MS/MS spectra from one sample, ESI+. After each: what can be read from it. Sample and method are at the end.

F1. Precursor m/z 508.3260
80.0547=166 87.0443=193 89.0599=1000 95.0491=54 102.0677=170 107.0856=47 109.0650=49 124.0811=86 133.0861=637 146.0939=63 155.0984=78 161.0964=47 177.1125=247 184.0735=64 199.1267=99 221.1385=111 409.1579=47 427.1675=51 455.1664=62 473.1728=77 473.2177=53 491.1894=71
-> Ion formula probably C28H46NO7+. A better scan would help confirm this. It comes off at 6.0 min.

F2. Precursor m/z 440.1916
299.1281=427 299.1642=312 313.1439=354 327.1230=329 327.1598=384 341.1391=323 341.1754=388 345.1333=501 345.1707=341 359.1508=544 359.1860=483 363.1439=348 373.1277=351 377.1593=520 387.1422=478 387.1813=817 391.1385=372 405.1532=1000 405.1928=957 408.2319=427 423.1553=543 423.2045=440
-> C21H30NO9+; most likely C21H26O9 as [M+NH4]+. No structure assigned. It comes off at 6.1 min.

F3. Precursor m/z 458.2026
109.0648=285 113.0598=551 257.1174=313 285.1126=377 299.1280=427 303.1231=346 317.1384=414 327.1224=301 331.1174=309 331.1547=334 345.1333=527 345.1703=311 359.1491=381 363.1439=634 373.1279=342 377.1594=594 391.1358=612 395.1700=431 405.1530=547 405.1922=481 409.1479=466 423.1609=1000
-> C21H32NO10+; most likely C21H28O10 as [M+NH4]+. No structure assigned. It comes off at 6.1 min.

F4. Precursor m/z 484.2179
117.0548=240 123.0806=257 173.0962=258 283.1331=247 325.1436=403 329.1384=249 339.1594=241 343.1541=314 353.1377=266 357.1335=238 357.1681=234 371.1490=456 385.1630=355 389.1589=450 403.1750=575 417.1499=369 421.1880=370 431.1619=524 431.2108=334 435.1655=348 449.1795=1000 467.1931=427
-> Ion formula C23H34NO10+; adduct and structure open. It comes off at 6.1 min.

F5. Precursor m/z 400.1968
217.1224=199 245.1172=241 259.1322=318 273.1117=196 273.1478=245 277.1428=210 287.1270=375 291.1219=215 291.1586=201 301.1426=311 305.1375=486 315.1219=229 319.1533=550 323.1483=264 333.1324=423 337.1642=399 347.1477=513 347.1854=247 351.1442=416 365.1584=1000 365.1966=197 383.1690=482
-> C19H30NO8+; most likely C19H26O8 as [M+NH4]+. No structure assigned. It comes off at 6.2 min.

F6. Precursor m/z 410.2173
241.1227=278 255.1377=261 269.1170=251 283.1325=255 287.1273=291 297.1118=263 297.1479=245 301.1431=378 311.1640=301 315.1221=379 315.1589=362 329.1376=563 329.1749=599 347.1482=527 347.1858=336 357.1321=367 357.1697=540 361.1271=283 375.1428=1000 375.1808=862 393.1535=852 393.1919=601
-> C21H32NO7+; most likely C21H28O7 as [M+NH4]+. No structure assigned. It comes off at 6.2 min.

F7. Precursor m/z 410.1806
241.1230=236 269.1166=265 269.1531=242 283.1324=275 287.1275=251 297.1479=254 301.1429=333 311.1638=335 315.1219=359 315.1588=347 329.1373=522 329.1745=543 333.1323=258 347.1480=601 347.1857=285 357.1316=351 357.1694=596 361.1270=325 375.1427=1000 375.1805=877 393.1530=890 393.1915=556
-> C20H28NO8+; most likely C20H24O8 as [M+NH4]+. No structure assigned. It comes off at 6.2 min.

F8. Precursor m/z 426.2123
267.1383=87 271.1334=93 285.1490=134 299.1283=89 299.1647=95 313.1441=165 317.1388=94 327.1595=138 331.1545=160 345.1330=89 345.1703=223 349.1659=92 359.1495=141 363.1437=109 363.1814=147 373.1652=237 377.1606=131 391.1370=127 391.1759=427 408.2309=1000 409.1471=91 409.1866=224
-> C21H32NO8+; most likely C21H28O8 as [M+NH4]+. No structure assigned. It comes off at 6.3 min.

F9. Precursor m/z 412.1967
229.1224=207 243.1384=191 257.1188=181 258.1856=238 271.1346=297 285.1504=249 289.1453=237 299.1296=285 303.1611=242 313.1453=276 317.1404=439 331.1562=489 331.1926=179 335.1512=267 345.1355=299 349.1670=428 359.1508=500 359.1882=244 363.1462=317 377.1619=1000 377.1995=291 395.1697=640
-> Ion formula C20H30NO8+; adduct and structure open. A better scan would help confirm this. It comes off at 6.3 min.

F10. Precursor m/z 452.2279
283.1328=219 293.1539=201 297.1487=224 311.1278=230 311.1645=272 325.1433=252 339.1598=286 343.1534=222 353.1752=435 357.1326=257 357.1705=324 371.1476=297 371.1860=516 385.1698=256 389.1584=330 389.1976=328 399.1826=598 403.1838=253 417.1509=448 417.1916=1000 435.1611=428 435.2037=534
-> C23H34NO8+; most likely C23H30O8 as [M+NH4]+. No structure assigned. It comes off at 6.4 min.

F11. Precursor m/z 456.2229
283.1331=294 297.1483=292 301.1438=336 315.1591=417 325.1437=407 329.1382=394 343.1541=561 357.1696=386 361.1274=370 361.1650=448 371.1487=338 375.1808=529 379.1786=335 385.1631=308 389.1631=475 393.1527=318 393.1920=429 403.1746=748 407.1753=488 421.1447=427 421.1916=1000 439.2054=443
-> C22H34NO9+; most likely C22H30O9 as [M+NH4]+. No structure assigned. It comes off at 6.4 min.

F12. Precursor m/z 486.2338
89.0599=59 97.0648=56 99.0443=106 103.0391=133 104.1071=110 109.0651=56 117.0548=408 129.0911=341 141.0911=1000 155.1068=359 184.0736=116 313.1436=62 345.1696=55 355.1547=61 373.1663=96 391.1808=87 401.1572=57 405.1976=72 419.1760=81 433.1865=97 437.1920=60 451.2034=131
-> C23H36NO10+; most likely C23H32O10 as [M+NH4]+. No structure assigned. It comes off at 6.4 min.

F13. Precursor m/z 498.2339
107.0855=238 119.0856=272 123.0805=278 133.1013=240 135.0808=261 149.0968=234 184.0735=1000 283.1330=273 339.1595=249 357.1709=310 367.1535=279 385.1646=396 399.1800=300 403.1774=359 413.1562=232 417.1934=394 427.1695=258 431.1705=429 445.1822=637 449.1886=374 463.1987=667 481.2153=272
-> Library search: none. No formula scored well. Low-mass fragments fit 135.0808 C9H11O+, 133.1013 C10H13+, 123.0805 C8H11O+, 119.0856 C9H11+, 107.0855 C8H11+. It comes off at 6.5 min.

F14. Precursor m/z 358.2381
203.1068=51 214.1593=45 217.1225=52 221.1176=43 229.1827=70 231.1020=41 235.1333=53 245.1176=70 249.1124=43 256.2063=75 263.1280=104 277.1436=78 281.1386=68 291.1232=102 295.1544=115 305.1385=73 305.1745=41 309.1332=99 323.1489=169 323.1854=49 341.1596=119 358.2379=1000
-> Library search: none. No formula scored well. It comes off at 6.5 min.

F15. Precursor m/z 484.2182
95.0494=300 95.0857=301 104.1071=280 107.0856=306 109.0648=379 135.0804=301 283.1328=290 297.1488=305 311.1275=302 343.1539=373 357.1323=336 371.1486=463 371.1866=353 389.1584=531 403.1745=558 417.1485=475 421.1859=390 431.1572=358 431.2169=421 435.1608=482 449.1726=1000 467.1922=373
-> Ion formula C23H34NO10+; adduct and structure open. It comes off at 6.6 min.

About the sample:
Source given for the study: Ocean Environmental Samples
Mass spectrometer: Q Exactive
Method: Q Exactive
Dataset: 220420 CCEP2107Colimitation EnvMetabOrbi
